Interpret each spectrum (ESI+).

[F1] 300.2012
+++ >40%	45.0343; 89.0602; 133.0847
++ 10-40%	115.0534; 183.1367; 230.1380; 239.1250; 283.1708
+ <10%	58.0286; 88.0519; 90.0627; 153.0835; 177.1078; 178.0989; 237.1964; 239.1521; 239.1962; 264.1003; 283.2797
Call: Likely Hexaethylene glycol, OCCOCCOCCOCCOCCOCCO (C12H26O7, [M+NH4]+).
Peak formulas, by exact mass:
  m/z 45.0343 C2H5O+
  m/z 89.0602 C4H9O2+ (piece *CCOCCO)
  m/z 115.0534 C9H7+ (C3H23NO7 lost)
  m/z 133.0847 C6H13O3+ (piece *CCOCCOCCO)
  m/z 183.1367 C11H19O2+ (CH11NO5 lost)
  m/z 230.1380 C11H20NO4+ (CH10O3 lost)
Structure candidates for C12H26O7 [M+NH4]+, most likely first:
  Hexaethylene glycol, OCCOCCOCCOCCOCCOCCO 0.87
  none of these 0.13

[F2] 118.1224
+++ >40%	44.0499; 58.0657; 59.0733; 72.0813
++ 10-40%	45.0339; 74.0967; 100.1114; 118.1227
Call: Likely N,N-Diethylethanolamine, CCN(CC)CCO (C6H15NO, [M+H]+).
Peak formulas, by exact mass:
  m/z 44.0499 C2H6N+ (C4H10O lost)
  m/z 45.0339 C2H5O+ (C4H11N lost)
  m/z 58.0657 C3H8N+ (C3H8O lost)
  m/z 72.0813 C4H10N+ (C2H6O lost)
  m/z 74.0967 C4H12N+ (C2H4O lost)
  m/z 100.1114 C6H14N+ (H2O lost)
  m/z 118.1227 precursor
Structure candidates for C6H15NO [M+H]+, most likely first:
  N,N-Diethylethanolamine, CCN(CC)CCO 0.80
  none of these 0.20

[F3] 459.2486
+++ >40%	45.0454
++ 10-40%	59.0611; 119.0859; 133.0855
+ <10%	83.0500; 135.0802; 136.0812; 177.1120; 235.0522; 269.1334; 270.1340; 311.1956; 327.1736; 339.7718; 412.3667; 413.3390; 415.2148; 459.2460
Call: Low-mass fragments fit 119.0859 C9H11+, 59.0611 C2H7N2+.

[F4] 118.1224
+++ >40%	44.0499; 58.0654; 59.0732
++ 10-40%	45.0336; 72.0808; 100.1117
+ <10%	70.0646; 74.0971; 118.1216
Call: Likely N,N-Diethylethanolamine, CCN(CC)CCO (C6H15NO, [M+H]+). Likely class: Organonitrogen compounds.
Peak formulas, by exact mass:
  m/z 44.0499 C2H6N+ (C4H10O lost)
  m/z 45.0336 C2H5O+ (C4H11N lost)
  m/z 58.0654 C3H8N+ (C3H8O lost)
  m/z 70.0646 C4H8N+ (C2H8O lost)
  m/z 72.0808 C4H10N+ (C2H6O lost)
  m/z 74.0971 C4H12N+ (C2H4O lost)
  m/z 100.1117 C6H14N+ (H2O lost)
  m/z 118.1216 precursor
Structure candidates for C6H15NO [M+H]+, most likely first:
  N,N-Diethylethanolamine, CCN(CC)CCO 0.80
  none of these 0.20

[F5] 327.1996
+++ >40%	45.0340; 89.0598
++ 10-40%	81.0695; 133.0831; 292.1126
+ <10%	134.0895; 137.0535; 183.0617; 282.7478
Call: [M+H]+ of C14H30O8; best candidate, uncertain: heptaethylene glycol, OCCOCCOCCOCCOCCOCCOCCO. This spectrum alone may not be enough to confirm it.
Peak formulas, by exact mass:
  m/z 45.0340 C2H5O+
  m/z 81.0695 C6H9+
  m/z 89.0598 C4H9O2+
Structure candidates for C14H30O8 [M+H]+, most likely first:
  heptaethylene glycol, OCCOCCOCCOCCOCCOCCOCCO 0.50
  none of these 0.50

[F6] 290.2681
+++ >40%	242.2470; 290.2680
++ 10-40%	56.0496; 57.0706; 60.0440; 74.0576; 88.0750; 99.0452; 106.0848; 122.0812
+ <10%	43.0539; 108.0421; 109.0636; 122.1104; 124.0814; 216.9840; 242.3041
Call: [M]+ of C16H36NO3; a weak lead is dodecyl-hydroxy-bis(2-hydroxyethyl)azanium, CCCCCCCCCCCC[N+](O)(CCO)CCO or something close to it.
Peak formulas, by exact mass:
  m/z 43.0539 C3H7+
  m/z 56.0496 C3H6N+
  m/z 57.0706 C4H9+
  m/z 60.0440 C2H6NO+
  m/z 88.0750 C4H10NO+
  m/z 109.0636 C7H9O+ (C9H27NO2 lost)
  m/z 122.0812 C4H12NO3+ (C12H24 lost)
  m/z 242.2470 C15H32NO+ (CH4O2 lost)
  m/z 290.2680 precursor
Structure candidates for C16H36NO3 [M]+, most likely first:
  dodecyl-hydroxy-bis(2-hydroxyethyl)azanium, CCCCCCCCCCCC[N+](O)(CCO)CCO 0.67
  none of these 0.33

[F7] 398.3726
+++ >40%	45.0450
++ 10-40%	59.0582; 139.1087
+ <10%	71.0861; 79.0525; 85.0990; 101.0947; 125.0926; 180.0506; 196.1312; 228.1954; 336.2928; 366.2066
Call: Ranked ion formulas (unconfirmed): C23H48N3O2+ 0.13.

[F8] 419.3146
+++ >40%	57.0696; 71.0861; 149.0241
++ 10-40%	45.0447; 59.0614; 60.0585; 85.1005
+ <10%	45.0332; 159.1192; 363.1609
Call: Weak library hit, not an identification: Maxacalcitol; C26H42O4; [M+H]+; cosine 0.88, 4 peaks. Low-mass fragments fit 85.1005 C6H13+, 71.0861 C5H11+, 59.0614 C2H7N2+, 57.0696 C4H9+, 45.0332 C2H5O+.

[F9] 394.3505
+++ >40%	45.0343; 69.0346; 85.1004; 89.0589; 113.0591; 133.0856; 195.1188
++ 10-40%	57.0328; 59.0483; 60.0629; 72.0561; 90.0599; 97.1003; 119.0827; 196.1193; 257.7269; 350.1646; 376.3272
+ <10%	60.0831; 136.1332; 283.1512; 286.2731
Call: C21H48NO5+; most likely C21H44O5 as [M+NH4]+. No structure assigned. A better scan would help confirm this.
Peak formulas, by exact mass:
  m/z 45.0343 C2H5O+
  m/z 57.0328 C3H5O+
  m/z 59.0483 C3H7O+
  m/z 85.1004 C6H13+
  m/z 97.1003 C7H13+
  m/z 113.0591 C6H9O2+
Structure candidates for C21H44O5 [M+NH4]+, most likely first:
  2-[2-[2-(2-tridecoxyethoxy)ethoxy]ethoxy]ethanol, CCCCCCCCCCCCCOCCOCCOCCOCCO 0.38
  none of these 0.62

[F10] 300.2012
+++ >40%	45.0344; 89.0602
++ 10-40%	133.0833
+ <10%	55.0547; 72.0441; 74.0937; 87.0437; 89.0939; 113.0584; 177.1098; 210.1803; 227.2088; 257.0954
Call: Likely Hexaethylene glycol, OCCOCCOCCOCCOCCOCCO (C12H26O7, [M+NH4]+).
Peak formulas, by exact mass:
  m/z 45.0344 C2H5O+
  m/z 55.0547 C4H7+
  m/z 87.0437 C4H7O2+
  m/z 89.0602 C4H9O2+ (piece *CCOCCO)
  m/z 113.0584 C6H9O2+ (C6H21NO5 lost)
Structure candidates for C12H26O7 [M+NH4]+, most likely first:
  Hexaethylene glycol, OCCOCCOCCOCCOCCOCCO 0.89
  none of these 0.11

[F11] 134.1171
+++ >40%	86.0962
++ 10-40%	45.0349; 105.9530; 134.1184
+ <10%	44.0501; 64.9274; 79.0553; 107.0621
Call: Tentative composition C6H16NO2+. This spectrum alone may not be enough to confirm it.
Peak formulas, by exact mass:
  m/z 44.0501 C2H6N+ (C4H10O2 lost)
  m/z 86.0962 C5H12N+ (CH4O2 lost)
  m/z 134.1184 precursor

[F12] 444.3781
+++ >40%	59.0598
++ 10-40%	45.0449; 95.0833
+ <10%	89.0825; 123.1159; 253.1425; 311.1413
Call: Ranked ion formulas (unconfirmed): C24H50N3O4+ 0.24. Low-mass fragments fit 123.1159 C9H15+, 59.0598 C2H7N2+.

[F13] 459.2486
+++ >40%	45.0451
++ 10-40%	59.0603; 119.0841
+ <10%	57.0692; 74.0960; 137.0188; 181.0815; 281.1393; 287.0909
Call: Low-mass fragments fit 74.0960 C4H12N+, 59.0603 C2H7N2+, 57.0692 C4H9+.

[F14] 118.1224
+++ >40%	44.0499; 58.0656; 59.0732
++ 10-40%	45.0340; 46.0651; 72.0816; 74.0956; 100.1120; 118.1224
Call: Likely N,N-Diethylethanolamine, CCN(CC)CCO (C6H15NO, [M+H]+). Likely class: Organonitrogen compounds.
Peak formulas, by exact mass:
  m/z 44.0499 C2H6N+ (C4H10O lost)
  m/z 45.0340 C2H5O+ (C4H11N lost)
  m/z 46.0651 C2H8N+ (C4H8O lost)
  m/z 58.0656 C3H8N+ (C3H8O lost)
  m/z 72.0816 C4H10N+ (C2H6O lost)
  m/z 74.0956 C4H12N+ (C2H4O lost)
  m/z 100.1120 C6H14N+ (H2O lost)
  m/z 118.1224 precursor
Structure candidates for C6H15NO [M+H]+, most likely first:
  N,N-Diethylethanolamine, CCN(CC)CCO 0.80
  none of these 0.20

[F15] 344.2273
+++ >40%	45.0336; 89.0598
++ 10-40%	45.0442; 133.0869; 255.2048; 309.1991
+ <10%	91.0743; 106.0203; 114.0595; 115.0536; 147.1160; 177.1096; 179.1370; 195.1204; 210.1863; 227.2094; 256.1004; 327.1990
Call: Low-mass fragments fit 115.0536 C9H7+, 91.0743 C4H11O2+, 89.0598 C4H9O2+, 45.0336 C2H5O+.

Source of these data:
Sample origin: Homo sapiens
Acquired on: 6545 Q-TOF LC/MS
Study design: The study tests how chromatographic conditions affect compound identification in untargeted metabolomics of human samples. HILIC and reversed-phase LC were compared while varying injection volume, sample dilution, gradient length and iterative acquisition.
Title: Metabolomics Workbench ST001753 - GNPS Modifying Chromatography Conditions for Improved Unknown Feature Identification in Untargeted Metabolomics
Tags: GNPS
